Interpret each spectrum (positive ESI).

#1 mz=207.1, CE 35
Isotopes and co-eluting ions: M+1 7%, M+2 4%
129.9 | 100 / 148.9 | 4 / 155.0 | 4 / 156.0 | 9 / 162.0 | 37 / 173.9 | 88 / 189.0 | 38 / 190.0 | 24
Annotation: Ion formula probably C10H11N2OS+. This spectrum alone may not be enough to confirm it. Observed at 35.2 min.

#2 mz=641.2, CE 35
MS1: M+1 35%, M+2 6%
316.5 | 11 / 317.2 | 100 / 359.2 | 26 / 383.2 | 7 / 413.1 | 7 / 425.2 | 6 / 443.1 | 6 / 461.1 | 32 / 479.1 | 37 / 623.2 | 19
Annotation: Ion formula probably C28H33O17+. This spectrum alone may not be enough to confirm it. Observed at 35.7 min.

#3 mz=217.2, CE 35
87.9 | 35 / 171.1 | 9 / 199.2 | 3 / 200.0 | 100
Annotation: Ion formula probably C10H21N2O3+. This spectrum alone may not be enough to confirm it. Observed at 36.5 min.

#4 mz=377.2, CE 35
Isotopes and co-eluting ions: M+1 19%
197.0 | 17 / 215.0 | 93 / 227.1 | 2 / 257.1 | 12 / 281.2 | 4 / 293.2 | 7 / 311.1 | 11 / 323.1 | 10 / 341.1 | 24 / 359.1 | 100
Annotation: Ion formula probably C16H29N2O8+. This spectrum alone may not be enough to confirm it. Observed at 36.6 min.

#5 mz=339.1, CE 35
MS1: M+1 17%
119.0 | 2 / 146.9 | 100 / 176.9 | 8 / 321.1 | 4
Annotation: Ion formula probably C16H19O8+. This spectrum alone may not be enough to confirm it. Observed at 37.0 min.

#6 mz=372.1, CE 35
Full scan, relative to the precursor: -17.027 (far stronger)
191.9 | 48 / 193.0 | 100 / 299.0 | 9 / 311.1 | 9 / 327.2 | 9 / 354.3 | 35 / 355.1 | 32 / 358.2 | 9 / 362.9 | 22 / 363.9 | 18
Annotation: Ion formula probably C16H22NO9+. This spectrum alone may not be enough to confirm it. Observed at 37.3 min.

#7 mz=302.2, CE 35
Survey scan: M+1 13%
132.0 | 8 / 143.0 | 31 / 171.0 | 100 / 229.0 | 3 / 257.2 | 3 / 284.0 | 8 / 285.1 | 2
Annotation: Ion formula probably C14H28N3O4+. This spectrum alone may not be enough to confirm it. Observed at 39.9 min.

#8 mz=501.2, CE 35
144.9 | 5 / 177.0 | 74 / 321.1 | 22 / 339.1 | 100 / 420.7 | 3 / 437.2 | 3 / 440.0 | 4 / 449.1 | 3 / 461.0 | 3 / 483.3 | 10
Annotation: Ion formula probably C22H29O13+. This spectrum alone may not be enough to confirm it. Observed at 40.3 min.

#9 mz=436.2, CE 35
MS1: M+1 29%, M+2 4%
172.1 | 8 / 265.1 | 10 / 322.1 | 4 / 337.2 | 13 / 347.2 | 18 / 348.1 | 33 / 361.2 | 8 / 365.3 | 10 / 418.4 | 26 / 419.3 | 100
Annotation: Ion formula probably C25H30N3O4+. This spectrum alone may not be enough to confirm it. Observed at 40.5 min.

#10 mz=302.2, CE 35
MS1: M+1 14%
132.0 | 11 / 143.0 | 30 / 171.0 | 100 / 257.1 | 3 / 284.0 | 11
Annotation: Ion formula probably C14H28N3O4+. This spectrum alone may not be enough to confirm it. Observed at 40.8 min.

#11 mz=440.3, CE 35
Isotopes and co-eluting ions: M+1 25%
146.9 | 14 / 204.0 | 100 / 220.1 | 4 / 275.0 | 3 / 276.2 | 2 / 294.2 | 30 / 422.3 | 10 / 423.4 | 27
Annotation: Ion formula probably C25H34N3O4+. This spectrum alone may not be enough to confirm it. Observed at 41.4 min.

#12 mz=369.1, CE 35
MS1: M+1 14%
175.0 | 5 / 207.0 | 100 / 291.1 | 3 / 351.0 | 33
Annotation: Ion formula probably C17H21O9+. This spectrum alone may not be enough to confirm it. Observed at 41.6 min.

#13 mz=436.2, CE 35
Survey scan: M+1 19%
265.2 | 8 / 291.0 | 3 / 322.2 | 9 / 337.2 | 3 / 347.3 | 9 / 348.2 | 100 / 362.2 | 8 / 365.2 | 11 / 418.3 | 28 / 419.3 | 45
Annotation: Ion formula probably C25H30N3O4+. This spectrum alone may not be enough to confirm it. Observed at 41.7 min.

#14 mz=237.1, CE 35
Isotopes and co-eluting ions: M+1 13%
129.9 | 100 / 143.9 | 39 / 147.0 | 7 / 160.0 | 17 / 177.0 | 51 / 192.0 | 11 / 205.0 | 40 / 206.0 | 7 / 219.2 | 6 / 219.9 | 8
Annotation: Ion formula probably C11H13N2O2S+. This spectrum alone may not be enough to confirm it. Observed at 42.4 min.

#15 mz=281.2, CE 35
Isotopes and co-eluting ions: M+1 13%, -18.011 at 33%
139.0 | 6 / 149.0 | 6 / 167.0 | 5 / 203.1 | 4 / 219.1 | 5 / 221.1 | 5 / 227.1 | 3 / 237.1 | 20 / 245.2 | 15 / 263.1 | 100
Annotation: Ion formula probably C16H25O4+. This spectrum alone may not be enough to confirm it. Observed at 44.7 min.

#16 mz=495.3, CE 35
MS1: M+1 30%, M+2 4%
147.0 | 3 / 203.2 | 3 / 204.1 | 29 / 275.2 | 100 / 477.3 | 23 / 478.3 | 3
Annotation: Ion formula probably C28H39N4O4+. This spectrum alone may not be enough to confirm it. Observed at 45.5 min.
Chance of each structure for C28H38N4O4 [M+H]+: O=C1CC(c2ccc(O)cc2)NCCCNCCCCN(C(=O)C=Cc2ccc(O)cc2)CCCN1: 18%; other: 82%

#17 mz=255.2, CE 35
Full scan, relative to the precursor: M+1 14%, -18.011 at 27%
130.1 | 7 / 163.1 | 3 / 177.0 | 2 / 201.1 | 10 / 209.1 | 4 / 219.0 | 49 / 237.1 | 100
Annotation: Ion formula probably C14H23O4+. This spectrum alone may not be enough to confirm it. Observed at 46.6 min.

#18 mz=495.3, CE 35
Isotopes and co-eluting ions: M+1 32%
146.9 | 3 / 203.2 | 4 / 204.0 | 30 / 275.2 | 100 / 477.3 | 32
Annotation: Ion formula probably C28H39N4O4+. This spectrum alone may not be enough to confirm it. Observed at 47.5 min.
Chance of each structure for C28H38N4O4 [M+H]+: O=C1CC(c2ccc(O)cc2)NCCCNCCCCN(C(=O)C=Cc2ccc(O)cc2)CCCN1: 18%; other: 82%

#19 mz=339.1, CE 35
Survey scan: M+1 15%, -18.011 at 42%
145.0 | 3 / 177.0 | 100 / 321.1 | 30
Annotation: Ion formula probably C16H19O8+. This spectrum alone may not be enough to confirm it. Observed at 48.0 min.

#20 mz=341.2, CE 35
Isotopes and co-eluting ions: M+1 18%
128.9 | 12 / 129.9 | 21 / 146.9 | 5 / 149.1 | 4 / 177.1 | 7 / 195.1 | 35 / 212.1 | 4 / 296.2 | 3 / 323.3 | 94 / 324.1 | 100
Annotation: Ion formula probably C17H29N2O5+. This spectrum alone may not be enough to confirm it. Observed at 49.7 min.

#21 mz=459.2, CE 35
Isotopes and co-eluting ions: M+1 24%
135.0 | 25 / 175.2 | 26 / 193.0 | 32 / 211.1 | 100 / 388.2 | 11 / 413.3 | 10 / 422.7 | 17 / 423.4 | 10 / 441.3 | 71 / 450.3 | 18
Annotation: Ion formula probably C22H35O10+. This spectrum alone may not be enough to confirm it. Observed at 49.8 min.

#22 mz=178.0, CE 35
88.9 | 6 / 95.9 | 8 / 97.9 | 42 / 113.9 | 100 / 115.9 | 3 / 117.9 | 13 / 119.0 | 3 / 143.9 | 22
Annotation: Ion formula probably C6H12NOS2+. This spectrum alone may not be enough to confirm it. Observed at 50.0 min.

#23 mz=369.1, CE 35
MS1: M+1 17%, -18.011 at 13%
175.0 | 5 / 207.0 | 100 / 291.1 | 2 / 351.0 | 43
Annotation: Ion formula probably C17H21O9+. This spectrum alone may not be enough to confirm it. Observed at 51.7 min.

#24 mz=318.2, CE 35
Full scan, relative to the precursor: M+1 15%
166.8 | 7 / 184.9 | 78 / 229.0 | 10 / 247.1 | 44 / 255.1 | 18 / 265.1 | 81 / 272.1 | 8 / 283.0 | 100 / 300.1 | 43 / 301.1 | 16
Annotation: Ion formula probably C16H32NO5+. This spectrum alone may not be enough to confirm it. Observed at 52.6 min.

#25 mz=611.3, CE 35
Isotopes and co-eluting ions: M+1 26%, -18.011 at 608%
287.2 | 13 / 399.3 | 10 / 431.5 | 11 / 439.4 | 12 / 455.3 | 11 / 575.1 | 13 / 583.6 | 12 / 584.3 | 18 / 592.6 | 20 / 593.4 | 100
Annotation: Ion formula probably C33H47N4O7+. This spectrum alone may not be enough to confirm it. Observed at 57.2 min.

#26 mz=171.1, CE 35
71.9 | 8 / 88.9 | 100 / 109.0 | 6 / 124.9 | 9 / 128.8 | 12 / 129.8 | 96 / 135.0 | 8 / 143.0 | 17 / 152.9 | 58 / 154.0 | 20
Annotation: Ion formula probably C7H11N2O3+. This spectrum alone may not be enough to confirm it. Observed at 58.7 min.

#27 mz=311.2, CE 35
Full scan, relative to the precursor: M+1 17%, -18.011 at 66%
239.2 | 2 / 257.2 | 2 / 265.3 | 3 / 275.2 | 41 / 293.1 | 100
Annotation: Ion formula probably C18H31O4+. This spectrum alone may not be enough to confirm it. Observed at 59.1 min.

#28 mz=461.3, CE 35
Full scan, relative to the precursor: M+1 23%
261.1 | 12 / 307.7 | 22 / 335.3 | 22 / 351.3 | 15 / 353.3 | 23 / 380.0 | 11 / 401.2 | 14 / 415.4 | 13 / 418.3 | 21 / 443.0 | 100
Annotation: Ion formula probably C21H43NaO7P+. This spectrum alone may not be enough to confirm it. Observed at 59.4 min.

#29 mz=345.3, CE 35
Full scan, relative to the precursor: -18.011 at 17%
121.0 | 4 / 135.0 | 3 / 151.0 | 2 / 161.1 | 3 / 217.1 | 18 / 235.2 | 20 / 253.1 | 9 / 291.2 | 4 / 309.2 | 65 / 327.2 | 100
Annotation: Ion formula probably C19H37O5+. This spectrum alone may not be enough to confirm it. Observed at 59.4 min.

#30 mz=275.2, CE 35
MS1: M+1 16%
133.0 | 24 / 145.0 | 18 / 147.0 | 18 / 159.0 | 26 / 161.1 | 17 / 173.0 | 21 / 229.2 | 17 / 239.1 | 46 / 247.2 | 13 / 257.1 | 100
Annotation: Ion formula probably C18H27O2+. This spectrum alone may not be enough to confirm it. Observed at 59.7 min.

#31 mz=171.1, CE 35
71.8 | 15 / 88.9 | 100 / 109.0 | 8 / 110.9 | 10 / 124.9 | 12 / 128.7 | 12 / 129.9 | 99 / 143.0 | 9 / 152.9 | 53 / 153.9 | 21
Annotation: Ion formula probably C7H11N2O3+. This spectrum alone may not be enough to confirm it. Observed at 60.5 min.

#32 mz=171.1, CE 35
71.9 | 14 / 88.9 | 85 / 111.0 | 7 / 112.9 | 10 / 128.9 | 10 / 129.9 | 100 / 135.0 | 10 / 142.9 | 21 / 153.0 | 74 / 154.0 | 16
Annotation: Ion formula probably C7H11N2O3+. This spectrum alone may not be enough to confirm it. Observed at 63.3 min.

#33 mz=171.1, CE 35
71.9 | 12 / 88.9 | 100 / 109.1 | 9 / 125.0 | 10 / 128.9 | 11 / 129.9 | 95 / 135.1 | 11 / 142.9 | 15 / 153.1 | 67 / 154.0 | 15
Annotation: Ion formula probably C7H11N2O3+. This spectrum alone may not be enough to confirm it. Observed at 63.8 min.

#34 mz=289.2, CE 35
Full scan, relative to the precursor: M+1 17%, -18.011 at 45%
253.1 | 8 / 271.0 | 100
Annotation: Ion formula probably C16H33O4+. This spectrum alone may not be enough to confirm it. Observed at 65.1 min.

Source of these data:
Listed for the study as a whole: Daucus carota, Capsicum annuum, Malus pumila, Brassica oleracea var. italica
Instrument: LTQ-FT (Thermo Fisher Scientific)
Run details: organism: Brassica oleracea var. italica; tissue: stalk and floret; isolate: KDRI2022_SE62_KP002
Project: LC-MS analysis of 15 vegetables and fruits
